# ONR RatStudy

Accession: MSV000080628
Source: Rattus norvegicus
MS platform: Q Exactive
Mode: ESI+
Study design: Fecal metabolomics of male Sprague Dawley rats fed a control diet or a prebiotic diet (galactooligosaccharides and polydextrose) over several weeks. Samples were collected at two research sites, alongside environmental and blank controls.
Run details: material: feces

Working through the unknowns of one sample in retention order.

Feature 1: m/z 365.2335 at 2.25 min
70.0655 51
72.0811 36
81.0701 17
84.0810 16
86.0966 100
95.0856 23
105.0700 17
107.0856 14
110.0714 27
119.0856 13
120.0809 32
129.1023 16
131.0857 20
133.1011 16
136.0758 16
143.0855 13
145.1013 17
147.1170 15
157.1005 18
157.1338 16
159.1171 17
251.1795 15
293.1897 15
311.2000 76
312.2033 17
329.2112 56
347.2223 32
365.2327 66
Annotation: Losses from the precursor: H2O to 347.2223, 2 H2O to 329.2112. Fragments with one fitting formula: 159.1171 C12H15+, 147.1170 C11H15+, 145.1013 C11H13+, 143.0855 C11H11+, 133.1011 C10H13+, 131.0857 C10H11+, 120.0809 C8H10N+, 119.0856 C9H11+, 107.0856 C8H11+, 105.0700 C8H9+, 95.0856 C7H11+, 86.0966 C5H12N+, 84.0810 C5H10N+, 81.0701 C6H9+, 72.0811 C4H10N+, 70.0655 C4H8N+.

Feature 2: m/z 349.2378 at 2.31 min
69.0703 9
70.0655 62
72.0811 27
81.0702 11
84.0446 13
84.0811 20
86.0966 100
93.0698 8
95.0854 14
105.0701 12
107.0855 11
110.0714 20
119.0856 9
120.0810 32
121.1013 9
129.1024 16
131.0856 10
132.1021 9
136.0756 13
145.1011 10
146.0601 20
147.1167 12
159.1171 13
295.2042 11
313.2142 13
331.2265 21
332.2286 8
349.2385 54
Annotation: Losses from the precursor: H2O to 331.2265. Fragments with one fitting formula: 159.1171 C12H15+, 147.1167 C11H15+, 145.1011 C11H13+, 131.0856 C10H11+, 121.1013 C9H13+, 120.0810 C8H10N+, 119.0856 C9H11+, 107.0855 C8H11+, 105.0701 C8H9+, 95.0854 C7H11+, 93.0698 C7H9+, 86.0966 C5H12N+, 84.0811 C5H10N+, 84.0446 C4H6NO+, 81.0702 C6H9+, 72.0811 C4H10N+, 70.0655 C4H8N+, 69.0703 C5H9+.

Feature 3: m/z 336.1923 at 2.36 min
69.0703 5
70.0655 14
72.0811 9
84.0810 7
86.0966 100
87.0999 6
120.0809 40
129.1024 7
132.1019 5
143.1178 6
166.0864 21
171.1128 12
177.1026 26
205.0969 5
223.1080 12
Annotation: [M+H]+ of C17H25N3O4; a weak lead is Ile-Gly-Phe, CCC(C)C(N)C(=O)NCC(=O)NC(Cc1ccccc1)C(=O)O or something close to it. Likely class: Polypeptides. Estimated probability 0.59.
Structure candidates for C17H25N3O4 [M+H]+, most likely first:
  Ile-Gly-Phe, CCC(C)C(N)C(=O)NCC(=O)NC(Cc1ccccc1)C(=O)O 0.59
  Leu-Gly-Phe, CC(C)CC(N)C(=O)NCC(=O)NC(Cc1ccccc1)C(=O)O 0.15
  not listed 0.26
Assigned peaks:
  69.0703 = C5H9+
  70.0655 = C4H8N+
  72.0811 = C4H10N+
  84.0810 = C5H10N+
  86.0966 = C5H12N+
  120.0809 = C8H10N+
  129.1024 = C6H13N2O+
  132.1019 = C6H14NO2+
  143.1178 = C7H15N2O+
  166.0864 = C9H12NO2+
  171.1128 = C8H15N2O2+
  177.1026 = C10H13N2O+
  205.0969 = C11H13N2O2+
  223.1080 = C11H15N2O3+

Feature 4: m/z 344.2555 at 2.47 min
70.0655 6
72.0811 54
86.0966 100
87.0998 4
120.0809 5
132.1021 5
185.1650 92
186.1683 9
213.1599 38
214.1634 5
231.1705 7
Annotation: [M+H]+ of C17H33N3O4; a weak lead is Val-Leu-Ile, CCC(C)C(NC(=O)C(CC(C)C)NC(=O)C(N)C(C)C)C(=O)O or something close to it. Likely class: Polypeptides. Estimated probability 0.52.
Structure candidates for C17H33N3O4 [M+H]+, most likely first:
  Val-Ile-Ile, CCC(C)C(NC(=O)C(NC(=O)C(N)C(C)C)C(C)CC)C(=O)O 0.06
  Val-Ile-Leu, CCC(C)C(NC(=O)C(N)C(C)C)C(=O)NC(CC(C)C)C(=O)O 0.04
  Val-Leu-Ile, CCC(C)C(NC(=O)C(CC(C)C)NC(=O)C(N)C(C)C)C(=O)O 0.03
  not listed 0.87
Assigned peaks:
  70.0655 = C4H8N+
  72.0811 = C4H10N+
  86.0966 = C5H12N+
  120.0809 = C8H10N+
  132.1021 = C6H14NO2+
  185.1650 = C10H21N2O+
  213.1599 = C11H21N2O2+
  231.1705 = C11H23N2O3+

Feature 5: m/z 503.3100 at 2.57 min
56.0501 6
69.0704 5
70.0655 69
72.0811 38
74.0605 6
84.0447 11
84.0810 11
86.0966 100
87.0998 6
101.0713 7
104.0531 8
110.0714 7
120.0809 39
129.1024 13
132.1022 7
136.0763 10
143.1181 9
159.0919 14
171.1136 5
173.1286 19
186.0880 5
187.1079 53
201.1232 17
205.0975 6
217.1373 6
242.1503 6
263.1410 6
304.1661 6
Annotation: Formula candidates: C28H43N2O6+ (score 0.11, explains 91%). Fragments with one fitting formula: 159.0919 C10H11N2+, 136.0763 C8H10NO+, 120.0809 C8H10N+, 101.0713 C4H9N2O+, 86.0966 C5H12N+, 84.0810 C5H10N+, 84.0447 C4H6NO+, 74.0605 C3H8NO+, 72.0811 C4H10N+, 70.0655 C4H8N+, 56.0501 C3H6N+.

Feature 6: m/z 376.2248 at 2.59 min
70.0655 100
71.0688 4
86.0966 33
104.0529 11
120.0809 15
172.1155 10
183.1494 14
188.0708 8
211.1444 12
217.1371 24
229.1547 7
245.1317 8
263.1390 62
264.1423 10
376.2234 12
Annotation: Ion C20H30N3O4+, likely [M+H]+ of C20H29N3O4; structure open. Estimated probability 0.76.
Assigned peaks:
  70.0655 = C4H8N+
  86.0966 = C5H12N+
  120.0809 = C8H10N+
  183.1494 = C10H19N2O+
  188.0708 = C11H10NO2+
  211.1444 = C11H19N2O2+
  229.1547 = C11H21N2O3+
  245.1317 = C19H17+
  263.1390 = C14H19N2O3+
  376.2234 = C20H30N3O4+ (precursor)

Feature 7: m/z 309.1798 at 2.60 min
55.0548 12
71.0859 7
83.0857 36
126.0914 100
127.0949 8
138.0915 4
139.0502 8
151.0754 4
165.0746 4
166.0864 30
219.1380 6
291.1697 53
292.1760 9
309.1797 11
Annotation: Ion C16H25N2O4+, likely [M+H]+ of C16H24N2O4; structure open. A better scan would help confirm this. Estimated probability 0.82.
Structure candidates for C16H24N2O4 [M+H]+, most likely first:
  COC(=O)C(CC(C)C)NC(=O)C(N)Cc1ccc(O)cc1 (in silico) 0.17
  not listed 0.83
Assigned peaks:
  55.0548 = C4H7+
  71.0859 = C5H11+
  83.0857 = C6H11+
  126.0914 = C7H12NO+
  138.0915 = C8H12NO+
  139.0502 = C6H7N2O2+
  151.0754 = C9H11O2+
  166.0864 = C9H12NO2+
  219.1380 = C14H19O2+
  291.1697 = C16H23N2O3+
  309.1797 = C16H25N2O4+ (precursor)

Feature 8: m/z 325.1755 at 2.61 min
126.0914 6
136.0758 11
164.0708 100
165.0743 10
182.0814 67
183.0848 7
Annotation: Tentative composition C16H25N2O5+. This spectrum alone may not be enough to confirm it. Estimated probability 0.72.
Assigned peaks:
  126.0914 = C7H12NO+
  136.0758 = C8H10NO+
  164.0708 = C9H10NO2+
  182.0814 = C9H12NO3+

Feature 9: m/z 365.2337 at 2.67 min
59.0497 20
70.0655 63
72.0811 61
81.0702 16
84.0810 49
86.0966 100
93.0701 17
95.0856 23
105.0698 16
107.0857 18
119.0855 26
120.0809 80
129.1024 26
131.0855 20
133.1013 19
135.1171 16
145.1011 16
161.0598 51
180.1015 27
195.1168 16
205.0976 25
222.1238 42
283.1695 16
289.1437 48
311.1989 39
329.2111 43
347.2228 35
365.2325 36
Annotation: Losses from the precursor: H2O to 347.2228. Fragments with one fitting formula: 145.1011 C11H13+, 135.1171 C10H15+, 133.1013 C10H13+, 131.0855 C10H11+, 120.0809 C8H10N+, 119.0855 C9H11+, 107.0857 C8H11+, 105.0698 C8H9+, 95.0856 C7H11+, 93.0701 C7H9+, 86.0966 C5H12N+, 84.0810 C5H10N+, 81.0702 C6H9+, 72.0811 C4H10N+, 70.0655 C4H8N+, 59.0497 C3H7O+.

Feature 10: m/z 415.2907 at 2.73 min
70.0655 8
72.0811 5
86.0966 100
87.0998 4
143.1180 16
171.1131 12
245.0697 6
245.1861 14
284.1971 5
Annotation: [M+H]+ of C20H38N4O5; a weak lead is CC(C)CC(NC(=O)C(CC(C)C)NC(=O)C(NC(=O)C(C)N)C(C)C)C(=O)O or something close to it. Estimated probability 0.51.
Assigned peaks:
  70.0655 = C4H8N+
  72.0811 = C4H10N+
  86.0966 = C5H12N+
  143.1180 = C7H15N2O+
  171.1131 = C8H15N2O2+
  245.1861 = C12H25N2O3+
  284.1971 = C14H26N3O3+

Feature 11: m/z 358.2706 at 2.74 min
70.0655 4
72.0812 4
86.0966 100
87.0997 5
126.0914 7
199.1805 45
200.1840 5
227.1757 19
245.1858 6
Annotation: Ion C18H36N3O4+, likely [M+H]+ of C18H35N3O4; structure open. Estimated probability 0.98.
Structure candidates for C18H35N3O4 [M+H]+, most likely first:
  Leu-leu-leu, CC(C)CC(N)C(=O)NC(CC(C)C)C(=O)NC(CC(C)C)C(=O)O 0.15
  Ile-Ile-Ile, CCC(C)C(N)C(=O)NC(C(=O)NC(C(=O)O)C(C)CC)C(C)CC 0.04
  not listed 0.81
Assigned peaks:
  70.0655 = C4H8N+
  72.0812 = C4H10N+
  86.0966 = C5H12N+
  126.0914 = C7H12NO+
  199.1805 = C11H23N2O+
  227.1757 = C12H23N2O2+
  245.1858 = C12H25N2O3+

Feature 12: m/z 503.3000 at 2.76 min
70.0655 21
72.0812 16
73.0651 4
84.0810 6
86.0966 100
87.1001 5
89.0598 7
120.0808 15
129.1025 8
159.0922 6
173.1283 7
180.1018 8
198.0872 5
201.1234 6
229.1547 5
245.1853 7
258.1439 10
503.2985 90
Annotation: Fragments with one fitting formula: 120.0808 C8H10N+, 89.0598 C4H9O2+, 86.0966 C5H12N+, 84.0810 C5H10N+, 72.0812 C4H10N+, 70.0655 C4H8N+.

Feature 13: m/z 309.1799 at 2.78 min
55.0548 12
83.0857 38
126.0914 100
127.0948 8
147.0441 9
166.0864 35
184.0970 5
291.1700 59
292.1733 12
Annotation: Tentative composition C16H25N2O4+. This spectrum alone may not be enough to confirm it. Estimated probability 0.51.
Assigned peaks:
  55.0548 = C4H7+
  83.0857 = C6H11+
  126.0914 = C7H12NO+
  147.0441 = C9H7O2+
  166.0864 = C9H12NO2+
  184.0970 = C9H14NO3+
  291.1700 = C16H23N2O3+

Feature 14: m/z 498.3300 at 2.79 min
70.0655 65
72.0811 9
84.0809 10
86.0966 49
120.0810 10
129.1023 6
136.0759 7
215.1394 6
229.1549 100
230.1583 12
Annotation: Tentative composition C24H44N5O6+. Estimated probability 0.59.
Assigned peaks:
  70.0655 = C4H8N+
  72.0811 = C4H10N+
  84.0809 = C5H10N+
  86.0966 = C5H12N+
  120.0810 = C8H10N+
  129.1023 = C6H13N2O+
  136.0759 = C8H10NO+
  215.1394 = C10H19N2O3+
  229.1549 = C11H21N2O3+

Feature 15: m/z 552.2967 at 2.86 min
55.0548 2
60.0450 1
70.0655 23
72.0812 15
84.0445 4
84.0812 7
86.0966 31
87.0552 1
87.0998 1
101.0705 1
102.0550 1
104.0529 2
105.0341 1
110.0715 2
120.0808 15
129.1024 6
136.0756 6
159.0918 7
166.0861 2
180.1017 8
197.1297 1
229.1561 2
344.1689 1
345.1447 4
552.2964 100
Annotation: Fragments with one fitting formula: 159.0918 C10H11N2+, 120.0808 C8H10N+, 86.0966 C5H12N+, 84.0812 C5H10N+, 84.0445 C4H6NO+, 72.0812 C4H10N+, 70.0655 C4H8N+.

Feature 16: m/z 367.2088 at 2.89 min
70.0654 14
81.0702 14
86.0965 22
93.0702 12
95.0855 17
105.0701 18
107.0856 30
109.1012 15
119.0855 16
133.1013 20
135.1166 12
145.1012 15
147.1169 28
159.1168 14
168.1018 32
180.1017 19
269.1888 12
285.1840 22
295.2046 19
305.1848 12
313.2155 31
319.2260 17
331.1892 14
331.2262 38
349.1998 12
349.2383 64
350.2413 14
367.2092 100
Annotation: Losses from the precursor: H2O to 349.1998, 2 H2O to 331.1892. Fragments with one fitting formula: 159.1168 C12H15+, 147.1169 C11H15+, 145.1012 C11H13+, 135.1166 C10H15+, 133.1013 C10H13+, 119.0855 C9H11+, 109.1012 C8H13+, 107.0856 C8H11+, 105.0701 C8H9+, 95.0855 C7H11+, 93.0702 C7H9+, 86.0965 C5H12N+, 81.0702 C6H9+, 70.0654 C4H8N+.

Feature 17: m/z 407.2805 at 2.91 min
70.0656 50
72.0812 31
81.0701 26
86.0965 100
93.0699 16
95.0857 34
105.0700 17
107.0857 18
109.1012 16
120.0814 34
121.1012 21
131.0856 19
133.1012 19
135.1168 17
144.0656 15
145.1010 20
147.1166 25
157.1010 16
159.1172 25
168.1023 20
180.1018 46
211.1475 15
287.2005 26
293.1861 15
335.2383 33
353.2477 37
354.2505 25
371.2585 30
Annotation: Losses from the precursor: 2 H2O to 371.2585, 3 H2O to 353.2477. Fragments with one fitting formula: 159.1172 C12H15+, 157.1010 C12H13+, 147.1166 C11H15+, 145.1010 C11H13+, 144.0656 C6H10NO3+, 135.1168 C10H15+, 133.1012 C10H13+, 131.0856 C10H11+, 121.1012 C9H13+, 120.0814 C8H10N+, 109.1012 C8H13+, 107.0857 C8H11+, 105.0700 C8H9+, 95.0857 C7H11+, 93.0699 C7H9+, 86.0965 C5H12N+, 81.0701 C6H9+, 72.0812 C4H10N+, 70.0656 C4H8N+.

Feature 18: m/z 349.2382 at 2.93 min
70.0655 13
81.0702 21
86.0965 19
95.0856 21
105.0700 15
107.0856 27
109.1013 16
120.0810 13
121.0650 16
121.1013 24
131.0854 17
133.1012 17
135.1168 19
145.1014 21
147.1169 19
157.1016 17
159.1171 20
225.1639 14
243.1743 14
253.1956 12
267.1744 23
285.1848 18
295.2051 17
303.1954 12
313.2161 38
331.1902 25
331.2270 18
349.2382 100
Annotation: Losses from the precursor: H2O to 331.2270, 2 H2O to 313.2161, C2H6O to 303.1954. Fragments with one fitting formula: 159.1171 C12H15+, 157.1016 C12H13+, 147.1169 C11H15+, 145.1014 C11H13+, 135.1168 C10H15+, 133.1012 C10H13+, 131.0854 C10H11+, 121.1013 C9H13+, 120.0810 C8H10N+, 109.1013 C8H13+, 107.0856 C8H11+, 105.0700 C8H9+, 95.0856 C7H11+, 86.0965 C5H12N+, 81.0702 C6H9+, 70.0655 C4H8N+.

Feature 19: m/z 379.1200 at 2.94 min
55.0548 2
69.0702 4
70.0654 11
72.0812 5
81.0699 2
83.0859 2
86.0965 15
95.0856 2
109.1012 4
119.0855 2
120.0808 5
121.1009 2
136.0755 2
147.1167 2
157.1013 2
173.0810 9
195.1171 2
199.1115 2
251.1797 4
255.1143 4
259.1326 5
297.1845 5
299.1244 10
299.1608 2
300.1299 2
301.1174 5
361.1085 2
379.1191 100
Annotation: Losses from the precursor: H2O to 361.1085. Fragments with one fitting formula: 157.1013 C12H13+, 147.1167 C11H15+, 121.1009 C9H13+, 120.0808 C8H10N+, 119.0855 C9H11+, 109.1012 C8H13+, 95.0856 C7H11+, 86.0965 C5H12N+, 83.0859 C6H11+, 81.0699 C6H9+, 72.0812 C4H10N+, 70.0654 C4H8N+, 69.0702 C5H9+, 55.0548 C4H7+.
